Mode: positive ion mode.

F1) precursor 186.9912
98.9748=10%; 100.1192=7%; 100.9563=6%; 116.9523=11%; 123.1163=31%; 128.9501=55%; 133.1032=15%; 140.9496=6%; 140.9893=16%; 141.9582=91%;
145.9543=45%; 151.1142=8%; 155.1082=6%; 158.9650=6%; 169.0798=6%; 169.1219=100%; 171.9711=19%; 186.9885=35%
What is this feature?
Likely inorganic or metal-containing ion. A better scan would help confirm this. Estimated probability 0.78. Elutes at 15.0 min.

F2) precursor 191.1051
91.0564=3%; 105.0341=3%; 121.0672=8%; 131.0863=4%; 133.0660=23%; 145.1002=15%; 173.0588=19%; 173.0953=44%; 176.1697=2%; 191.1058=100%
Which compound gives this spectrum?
Ion C10H16NaO2+, likely [M+Na]+ of C10H16O2; structure open. This ion alone may not settle the call. Estimated probability 0.88. Elutes at 15.0 min.
Assigned peaks: m/z 191.1058 precursor | m/z 173.0953 C10H14NaO+ | m/z 131.0863 C10H11+

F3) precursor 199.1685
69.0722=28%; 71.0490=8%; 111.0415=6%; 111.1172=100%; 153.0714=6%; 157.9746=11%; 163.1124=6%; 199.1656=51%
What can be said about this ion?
Ion C12H23O2+, likely [M+H]+ of C12H22O2; structure open. A better scan would help confirm this. Estimated probability 0.72. Elutes at 15.1 min.
Assigned peaks: m/z 111.1172 C8H15+ | m/z 71.0490 C4H7O+
Structure candidates, most likely first: 11% 1-Octen-3-yl butyrate, C=CC(CCCCC)OC(=O)CCC as [M+H]+ | 3% CC(C)C(=O)OCC(C)(C)C(O)C(C)C as [M+H-H2O]+ | 86% other

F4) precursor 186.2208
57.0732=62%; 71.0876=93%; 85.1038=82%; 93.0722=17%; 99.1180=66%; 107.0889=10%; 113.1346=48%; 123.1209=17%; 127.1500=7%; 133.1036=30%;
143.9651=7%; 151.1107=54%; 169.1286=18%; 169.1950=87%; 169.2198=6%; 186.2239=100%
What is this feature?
Ion formula probably C12H28N+. May be an in-source fragment. Much of the strong signal is not assigned to this ion. Elutes at 15.2 min.

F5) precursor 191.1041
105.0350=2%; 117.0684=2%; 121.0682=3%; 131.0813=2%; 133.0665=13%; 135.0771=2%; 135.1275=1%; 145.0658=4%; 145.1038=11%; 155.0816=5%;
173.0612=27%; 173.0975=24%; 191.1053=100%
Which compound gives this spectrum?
Composition C10H16NaO2+; not identified further. This ion alone may not settle the call. Elutes at 15.2 min.

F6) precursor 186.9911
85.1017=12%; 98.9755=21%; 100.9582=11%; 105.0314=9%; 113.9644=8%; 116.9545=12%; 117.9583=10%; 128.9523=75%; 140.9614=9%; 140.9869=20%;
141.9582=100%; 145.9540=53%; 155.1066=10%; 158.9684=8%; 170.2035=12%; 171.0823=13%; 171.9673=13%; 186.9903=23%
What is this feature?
Likely inorganic or metal-containing ion. Estimated probability 0.80. Elutes at 15.2 min.

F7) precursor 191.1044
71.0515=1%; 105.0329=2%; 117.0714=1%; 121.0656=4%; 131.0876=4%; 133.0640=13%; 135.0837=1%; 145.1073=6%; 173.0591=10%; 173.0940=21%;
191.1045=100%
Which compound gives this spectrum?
Composition C10H16NaO2+; not identified further. This ion alone may not settle the call. Elutes at 15.2 min.

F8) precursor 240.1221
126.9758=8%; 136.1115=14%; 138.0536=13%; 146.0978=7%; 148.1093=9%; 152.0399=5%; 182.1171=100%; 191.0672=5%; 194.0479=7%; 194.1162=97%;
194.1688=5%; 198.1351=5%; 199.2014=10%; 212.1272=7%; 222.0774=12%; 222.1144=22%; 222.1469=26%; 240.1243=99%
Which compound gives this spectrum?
Ion C12H18NO4+, likely [M+H]+ of C12H17NO4; structure open. Estimated probability 0.87. Elutes at 15.3 min.
Assigned peaks: m/z 240.1243 precursor | m/z 222.1144 C12H16NO3+ | m/z 212.1272 C11H18NO3+ | m/z 194.1162 C11H16NO2+ | m/z 182.1171 C10H16NO2+ | m/z 146.0978 C10H12N+ | m/z 138.0536 C7H8NO2+ | m/z 136.1115 C9H14N+

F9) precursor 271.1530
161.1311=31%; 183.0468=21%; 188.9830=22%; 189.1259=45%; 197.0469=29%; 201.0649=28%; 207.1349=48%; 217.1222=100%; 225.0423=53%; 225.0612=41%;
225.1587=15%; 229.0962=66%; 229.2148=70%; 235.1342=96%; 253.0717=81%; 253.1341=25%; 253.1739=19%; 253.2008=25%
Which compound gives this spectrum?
Ion formula probably C14H23O5+. Elutes at 15.3 min.

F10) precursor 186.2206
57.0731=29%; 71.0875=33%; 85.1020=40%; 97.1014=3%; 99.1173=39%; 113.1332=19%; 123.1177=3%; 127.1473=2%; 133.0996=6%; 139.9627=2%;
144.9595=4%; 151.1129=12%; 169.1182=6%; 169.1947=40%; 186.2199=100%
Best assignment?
Candidate ion formulas, none certain: C12H28N+ (51% of fragment height). The first would be C12H27N as [M+H]+. Under C12H28N+: assigned ions: 169.1947 C12H25+, 127.1473 C9H19+, 113.1332 C8H17+, 99.1173 C7H15+, 97.1014 C7H13+, 85.1020 C6H13+. Losses from the precursor: NH3 to 169.1947. Elutes at 15.4 min.

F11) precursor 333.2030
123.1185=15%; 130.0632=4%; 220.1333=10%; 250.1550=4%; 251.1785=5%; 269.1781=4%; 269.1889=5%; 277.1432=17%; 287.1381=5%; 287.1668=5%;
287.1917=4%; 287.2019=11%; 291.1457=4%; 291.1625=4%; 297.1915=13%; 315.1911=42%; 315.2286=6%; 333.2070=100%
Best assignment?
Ion formula probably C20H29O4+. A better scan would help confirm this. Elutes at 15.4 min.

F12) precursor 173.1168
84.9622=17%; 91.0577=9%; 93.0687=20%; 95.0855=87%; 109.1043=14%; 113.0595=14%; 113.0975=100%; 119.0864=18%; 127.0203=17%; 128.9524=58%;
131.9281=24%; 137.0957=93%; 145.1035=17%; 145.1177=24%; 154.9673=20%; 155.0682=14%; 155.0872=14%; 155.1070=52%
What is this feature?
Ion C9H17O3+, likely [M+H]+ of C9H16O3; structure open. Estimated probability 0.82. Elutes at 15.5 min.
Assigned peaks: m/z 155.1070 C9H15O2+ | m/z 137.0957 C9H13O+ | m/z 119.0864 C9H11+ | m/z 113.0975 C7H13O+ | m/z 113.0595 C6H9O2+ | m/z 95.0855 C7H11+ | m/z 93.0687 C7H9+

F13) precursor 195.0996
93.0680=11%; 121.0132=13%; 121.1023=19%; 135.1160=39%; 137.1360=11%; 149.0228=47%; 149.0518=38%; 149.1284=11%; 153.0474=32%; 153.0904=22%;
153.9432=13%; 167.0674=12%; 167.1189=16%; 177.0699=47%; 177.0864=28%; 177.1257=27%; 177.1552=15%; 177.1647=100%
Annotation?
Losses from the precursor: C2H2O to 153.0904. Elutes at 15.5 min.

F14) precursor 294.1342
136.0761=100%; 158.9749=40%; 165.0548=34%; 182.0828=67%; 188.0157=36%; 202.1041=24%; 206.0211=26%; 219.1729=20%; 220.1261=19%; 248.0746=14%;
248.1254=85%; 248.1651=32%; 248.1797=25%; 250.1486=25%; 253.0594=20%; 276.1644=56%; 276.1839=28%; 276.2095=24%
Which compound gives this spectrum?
Ion C15H20NO5+, likely [M+H]+ of C15H19NO5; structure open. Elutes at 15.6 min.

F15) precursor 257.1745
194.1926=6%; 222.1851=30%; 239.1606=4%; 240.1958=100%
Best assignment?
Ion formula probably C14H25O4+. A better scan would help confirm this. Much of the strong signal is not assigned to this ion. Elutes at 15.7 min.

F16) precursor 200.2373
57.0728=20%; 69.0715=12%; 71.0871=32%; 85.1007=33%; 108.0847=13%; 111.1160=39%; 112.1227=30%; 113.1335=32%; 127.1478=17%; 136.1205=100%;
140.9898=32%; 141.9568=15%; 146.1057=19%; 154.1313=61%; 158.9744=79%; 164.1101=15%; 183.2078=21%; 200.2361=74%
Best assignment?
Ion formula probably C13H30N+. Elutes at 15.8 min.

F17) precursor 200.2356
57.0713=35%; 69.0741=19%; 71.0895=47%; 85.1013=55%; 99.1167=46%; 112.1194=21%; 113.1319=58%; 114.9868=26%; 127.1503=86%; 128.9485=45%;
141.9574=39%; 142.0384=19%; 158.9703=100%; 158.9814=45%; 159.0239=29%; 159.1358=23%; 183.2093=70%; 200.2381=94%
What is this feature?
Composition C13H30N+; not identified further. Elutes at 15.9 min.

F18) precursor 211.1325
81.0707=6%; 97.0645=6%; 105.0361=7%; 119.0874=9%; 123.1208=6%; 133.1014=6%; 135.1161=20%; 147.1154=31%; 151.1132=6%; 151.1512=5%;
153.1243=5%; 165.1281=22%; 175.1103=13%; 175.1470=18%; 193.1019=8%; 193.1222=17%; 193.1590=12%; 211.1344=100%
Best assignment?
Composition C12H19O3+; not identified further. A better scan would help confirm this. Elutes at 16.0 min.

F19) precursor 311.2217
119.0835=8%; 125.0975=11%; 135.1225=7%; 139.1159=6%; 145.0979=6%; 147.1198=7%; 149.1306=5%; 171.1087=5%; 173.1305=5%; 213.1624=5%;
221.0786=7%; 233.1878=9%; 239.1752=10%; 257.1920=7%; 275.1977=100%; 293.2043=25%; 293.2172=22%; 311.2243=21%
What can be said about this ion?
Ion C18H31O4+, likely [M+H]+ of C18H30O4; structure open. Elutes at 16.0 min.

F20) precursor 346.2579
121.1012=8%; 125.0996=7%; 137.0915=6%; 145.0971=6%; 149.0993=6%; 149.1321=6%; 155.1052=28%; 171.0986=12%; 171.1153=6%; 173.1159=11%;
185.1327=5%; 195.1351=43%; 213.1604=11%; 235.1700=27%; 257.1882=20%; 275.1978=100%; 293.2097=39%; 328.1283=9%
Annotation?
Composition C18H36NO5+; not identified further. Elutes at 16.0 min.

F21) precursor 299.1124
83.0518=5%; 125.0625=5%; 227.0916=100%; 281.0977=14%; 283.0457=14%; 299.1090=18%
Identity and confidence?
Ion formula probably C14H19O7+. This ion alone may not settle the call. Estimated probability 0.72. Elutes at 16.1 min.
Assigned peaks: m/z 227.0916 C11H15O5+

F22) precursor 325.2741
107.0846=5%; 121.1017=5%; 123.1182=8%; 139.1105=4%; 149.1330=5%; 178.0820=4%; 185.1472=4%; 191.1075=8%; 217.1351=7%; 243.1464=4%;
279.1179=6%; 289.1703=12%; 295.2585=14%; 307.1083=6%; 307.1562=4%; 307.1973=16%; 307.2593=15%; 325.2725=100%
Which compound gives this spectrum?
Ion formula probably C20H37O3+. Elutes at 16.2 min.

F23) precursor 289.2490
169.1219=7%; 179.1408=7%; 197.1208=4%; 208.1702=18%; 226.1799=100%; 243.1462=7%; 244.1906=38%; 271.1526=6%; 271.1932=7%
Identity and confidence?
Ion C15H33N2O3+, likely [M+NH4]+ of C15H29NO3; structure open. Estimated probability 0.83. Elutes at 16.2 min.
Assigned peaks: m/z 244.1906 C13H26NO3+ | m/z 226.1799 C13H24NO2+ | m/z 208.1702 C13H22NO+ | m/z 179.1408 C7H19N2O3+
Structure candidates for C15H29NO3 [M+NH4]+, most likely first: 14% N-Dodecanoyl-N-methylglycine, CCCCCCCCCCCC(=O)N(C)CC(=O)O | 3% 7-(octanoylamino)heptanoic acid, CCCCCCCC(=O)NCCCCCCC(=O)O | 3% 7-(octylamino)-7-oxoheptanoic acid, CCCCCCCCNC(=O)CCCCCC(=O)O | 80% other

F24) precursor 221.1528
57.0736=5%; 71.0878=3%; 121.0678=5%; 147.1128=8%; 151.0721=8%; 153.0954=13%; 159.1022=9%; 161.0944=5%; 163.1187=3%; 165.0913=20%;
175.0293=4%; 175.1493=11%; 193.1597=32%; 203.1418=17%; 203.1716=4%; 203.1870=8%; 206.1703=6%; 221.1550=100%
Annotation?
Ion C14H21O2+, likely [M+H]+ of C14H20O2; structure open. A better scan would help confirm this. Estimated probability 0.79. Elutes at 16.4 min.
Assigned peaks: m/z 221.1550 precursor | m/z 203.1418 C14H19O+ | m/z 193.1597 C13H21O+ | m/z 175.1493 C13H19+ | m/z 165.0913 C10H13O2+

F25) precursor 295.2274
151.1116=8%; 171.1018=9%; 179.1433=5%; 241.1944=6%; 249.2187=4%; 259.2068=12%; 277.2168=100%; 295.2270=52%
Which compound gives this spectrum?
Composition C18H31O3+; not identified further. A better scan would help confirm this. Estimated probability 0.96. Elutes at 16.4 min.
Assigned peaks: m/z 295.2270 precursor | m/z 277.2168 C18H29O2+ | m/z 259.2068 C18H27O+ | m/z 241.1944 C18H25+ | m/z 179.1433 C12H19O+ | m/z 171.1018 C9H15O3+ | m/z 151.1116 C10H15O+

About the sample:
Acquired on: TripleTOF 5600
Study design: Aspergillus sydowii was grown at optimal (1 M) and saturated (5.13 M) NaCl to study the metabolome under hypersaline stress. Culture supernatants were compared with their matching salt media controls without the fungus.
Run details: run type: pooled QC; method: TripleTOF 5600+ positive, Phenyl-Hexyl nanoLC
Study: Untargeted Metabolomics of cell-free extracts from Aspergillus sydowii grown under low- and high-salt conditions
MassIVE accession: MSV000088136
